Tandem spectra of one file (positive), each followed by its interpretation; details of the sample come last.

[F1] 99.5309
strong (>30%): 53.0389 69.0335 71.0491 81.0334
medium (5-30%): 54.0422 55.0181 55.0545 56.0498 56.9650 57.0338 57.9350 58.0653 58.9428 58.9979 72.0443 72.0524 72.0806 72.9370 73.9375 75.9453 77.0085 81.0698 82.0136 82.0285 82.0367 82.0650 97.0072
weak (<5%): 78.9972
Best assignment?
Formula: undetermined. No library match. Retention 6.0 min.

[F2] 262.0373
strong (>30%): 114.0660 136.0756 [C8H10NO+ tyrosine immonium] 216.0321 [C8H10NO4S+]
medium (5-30%): 85.0283 [C4H5O2+] 115.0694 165.0545 [C9H9O3+] 262.0369 [C9H12NO6S+ (precursor)]
weak (<5%): 60.0810 116.0533 144.1014 147.0439 182.0807 [C9H12NO3+ (piece *Oc1ccc(CC(N)C(=O)O)cc1)] 203.0009 203.0547 218.1387 245.0107
Identity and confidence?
[M+H]+ of C9H11NO6S, probably tyrosine O-sulfate, NC(Cc1ccc(OS(=O)(=O)O)cc1)C(=O)O. Class: Carboxylic acids and derivatives. Retention 6.0 min.
Chance of each structure for C9H11NO6S [M+H]+: tyrosine O-sulfate, NC(Cc1ccc(OS(=O)(=O)O)cc1)C(=O)O: 73% | N-sulfotyrosine, O=C(O)C(Cc1ccc(O)cc1)NS(=O)(=O)O: 4% | not listed: 23%

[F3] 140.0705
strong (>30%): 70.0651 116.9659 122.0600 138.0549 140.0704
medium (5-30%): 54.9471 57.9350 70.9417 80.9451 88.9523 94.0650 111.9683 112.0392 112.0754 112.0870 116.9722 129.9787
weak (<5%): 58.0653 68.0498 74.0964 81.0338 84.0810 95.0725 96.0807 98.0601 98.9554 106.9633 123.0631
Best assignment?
Composition C7H10NO2+; not identified further. Retention 6.0 min.

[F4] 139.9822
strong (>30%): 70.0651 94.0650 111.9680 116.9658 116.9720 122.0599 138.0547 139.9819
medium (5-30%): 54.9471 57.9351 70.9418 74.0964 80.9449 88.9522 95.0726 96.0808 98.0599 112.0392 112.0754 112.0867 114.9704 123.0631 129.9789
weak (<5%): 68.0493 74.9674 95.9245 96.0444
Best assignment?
Likely inorganic or metal-containing ion. A better scan would help confirm this. Retention 6.0 min.

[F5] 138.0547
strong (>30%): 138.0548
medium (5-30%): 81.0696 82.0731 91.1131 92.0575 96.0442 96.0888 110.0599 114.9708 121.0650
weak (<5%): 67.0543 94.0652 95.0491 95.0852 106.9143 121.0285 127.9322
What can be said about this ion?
Composition C7H8NO2+; not identified further. Retention 6.1 min.

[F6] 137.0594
strong (>30%): 81.0698 [C6H9+] 91.0541 [C7H7+] 95.0854 119.0488 [C8H7O+] 137.0595 [C8H9O2+ (precursor)]
medium (5-30%): 55.0544 [C4H7+] 57.0701 67.0544 [C5H7+] 69.0699 109.0642 [C7H9O+] 109.1010
weak (<5%): 56.9650 65.0057 65.0387 79.0541 81.0005 90.9473 93.0698 [C7H9+] 94.0650 109.0756 124.0210
Which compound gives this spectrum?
Composition C8H9O2+; not identified further. Retention 6.1 min.
Chance of each structure for C8H8O2 [M+H]+: 3-ethylcyclohexa-3,5-diene-1,2-dione, CCC1=CC=CC(=O)C1=O: 10% | 4-ethylcyclohexa-3,5-diene-1,2-dione, CCC1=CC(=O)C(=O)C=C1: 6% | CC(O)=C1C=CC=CC1=O: 4% | 2-hydroxy-3-methylcyclohepta-2,4,6-trien-1-one, Cc1ccccc(=O)c1O: 4% | not listed: 76%

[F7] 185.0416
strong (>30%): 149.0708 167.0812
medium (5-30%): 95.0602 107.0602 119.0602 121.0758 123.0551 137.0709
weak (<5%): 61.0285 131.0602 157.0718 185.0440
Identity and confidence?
Ion formula probably C6H10NaO5+. Another ion of the same compound would help confirm this. Some main peaks are unassigned, so the spectrum may be mixed. Retention 6.1 min.

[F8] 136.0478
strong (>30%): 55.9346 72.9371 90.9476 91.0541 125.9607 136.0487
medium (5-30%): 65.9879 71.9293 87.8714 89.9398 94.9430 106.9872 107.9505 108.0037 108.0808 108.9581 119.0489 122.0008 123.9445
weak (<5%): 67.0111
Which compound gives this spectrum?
Likely inorganic or metal-containing ion. Retention 6.1 min.

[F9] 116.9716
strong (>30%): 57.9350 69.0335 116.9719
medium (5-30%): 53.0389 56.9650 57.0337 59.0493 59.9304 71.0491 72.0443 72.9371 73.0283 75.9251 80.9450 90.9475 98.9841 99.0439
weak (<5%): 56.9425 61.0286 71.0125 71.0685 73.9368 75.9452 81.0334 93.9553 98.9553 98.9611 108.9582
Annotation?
Likely inorganic or metal-containing ion. A better scan would help confirm this. Retention 6.1 min.

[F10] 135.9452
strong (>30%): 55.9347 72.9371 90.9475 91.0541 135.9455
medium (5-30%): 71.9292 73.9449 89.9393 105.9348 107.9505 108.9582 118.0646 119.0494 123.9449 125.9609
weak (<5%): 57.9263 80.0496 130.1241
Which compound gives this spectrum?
Likely inorganic or metal-containing ion. Retention 6.1 min.

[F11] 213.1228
strong (>30%): 70.0651 [C4H8N+] 116.0702 [C5H10NO2+] 213.1229 [C10H17N2O3+ (precursor)]
medium (5-30%): 88.0757 [C4H10NO+] 127.1228 [C7H15N2+] 167.0790 196.0767
weak (<5%): 84.0807 [C5H10N+] 98.1077 177.9727
What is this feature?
[M+H]+ of C10H16N2O3; a weak lead is Pro-Pro, O=C(O)C1CCCN1C(=O)C1CCCN1 or something close to it. Class: Carboxylic acids and derivatives. Retention 6.1 min.
Chance of each structure for C10H16N2O3 [M+H]+: Pro-Pro, O=C(O)C1CCCN1C(=O)C1CCCN1: 60% | not listed: 40%

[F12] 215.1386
strong (>30%): 70.0651 [C4H8N+] 137.0707 [C7H9N2O+] 179.0811 197.0916 215.1376 [C10H19N2O3+ (precursor)]
medium (5-30%): 72.0806 [C4H10N+] 109.0757 [C6H9N2+] 125.0709 [C6H9N2O+] 133.0759 [C8H9N2+] 135.0552 [C7H7N2O+] 151.0862 [C8H11N2O+] 161.0705 167.0812 [C8H11N2O2+]
weak (<5%): 61.0287 [C2H5O2+] 74.0964 [C4H12N+] 108.0681 121.0758 [C7H9N2+] 123.0551 130.0500 149.0710 169.1330 173.0917 187.1080
Best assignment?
[M+H]+ of C10H18N2O3; a weak lead is H-Pro-Val-OH, CC(C)C(NC(=O)C1CCCN1)C(=O)O or something close to it. Retention 6.2 min.
Chance of each structure for C10H18N2O3 [M+H]+: H-Pro-Val-OH, CC(C)C(NC(=O)C1CCCN1)C(=O)O: 35% | not listed: 65%

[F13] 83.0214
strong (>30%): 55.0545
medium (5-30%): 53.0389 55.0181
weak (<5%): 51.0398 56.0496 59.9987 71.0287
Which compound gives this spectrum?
Ion CH4N2NaO+, likely [M+Na]+ of CH4N2O; structure open. Retention 6.2 min.

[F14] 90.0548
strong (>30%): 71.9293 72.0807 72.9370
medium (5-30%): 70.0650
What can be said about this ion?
Ion formula probably C3H8NO2+. Some main peaks are unassigned, so the spectrum may be mixed. Retention 6.2 min.

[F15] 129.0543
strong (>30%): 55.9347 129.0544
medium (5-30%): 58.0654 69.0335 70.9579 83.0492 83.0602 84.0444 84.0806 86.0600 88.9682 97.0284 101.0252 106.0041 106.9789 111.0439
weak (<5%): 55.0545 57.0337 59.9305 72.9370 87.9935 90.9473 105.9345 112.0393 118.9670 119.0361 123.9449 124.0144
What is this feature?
Composition C6H9O3+; not identified further. Another ion of the same compound would help confirm this. Retention 6.2 min.

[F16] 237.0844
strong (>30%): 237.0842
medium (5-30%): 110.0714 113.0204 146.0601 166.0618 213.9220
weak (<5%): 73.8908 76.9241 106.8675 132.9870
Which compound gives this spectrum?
Ion formula probably C9H14N2NaO4+. Another ion of the same compound would help confirm this. Retention 6.2 min.

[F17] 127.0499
strong (>30%): 127.0499 [C5H7N2O2+ (precursor)]
medium (5-30%): 84.0443 [C4H6NO+] 109.0395 [C5H5N2O+] 110.0235 [C5H4NO2+]
weak (<5%): 53.0389 [C4H5+] 53.9394 54.0341 [C3H4N+] 55.0181 [C3H3O+] 55.0546 [C4H7+] 56.0497 [C3H6N+] 57.0339 57.9350 61.0286 69.0335 71.0491 [C4H7O+] 81.0334 81.0696 82.0286 [C4H4NO+] 83.0126 83.0490 85.0283 99.0440 99.0552 [C4H7N2O+] 109.0284 116.9656 116.9720
What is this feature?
[M+H]+ of C5H6N2O2, probably Thymine, Cc1cnc(O)nc1O. Class: Diazines. Retention 6.2 min.
Chance of each structure for C5H6N2O2 [M+H]+: Thymine, Cc1cnc(O)nc1O: 89% | not listed: 11%

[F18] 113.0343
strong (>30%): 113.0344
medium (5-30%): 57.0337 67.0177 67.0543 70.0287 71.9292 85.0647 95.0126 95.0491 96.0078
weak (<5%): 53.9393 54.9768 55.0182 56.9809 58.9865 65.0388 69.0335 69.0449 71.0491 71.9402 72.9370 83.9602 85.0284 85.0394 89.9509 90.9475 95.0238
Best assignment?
[M+H]+ of C4H4N2O2, probably Uracil, O=c1cc[nH]c(=O)[nH]1. Retention 6.2 min.

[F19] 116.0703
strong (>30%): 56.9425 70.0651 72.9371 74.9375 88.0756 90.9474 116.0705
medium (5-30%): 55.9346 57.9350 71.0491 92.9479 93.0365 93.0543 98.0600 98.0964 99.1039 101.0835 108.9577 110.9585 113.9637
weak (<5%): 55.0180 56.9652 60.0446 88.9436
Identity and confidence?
[M+H]+ of C5H9NO2, probably Proline, O=C(O)C1CCCN1. Retention 6.3 min.

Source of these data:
Source: Homo sapiens
Material: urine
Treatment: nonsmokers
Method: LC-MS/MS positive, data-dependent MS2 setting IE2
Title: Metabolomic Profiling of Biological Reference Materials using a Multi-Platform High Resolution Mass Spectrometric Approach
Tags: Metabolomics, Biofluid
MassIVE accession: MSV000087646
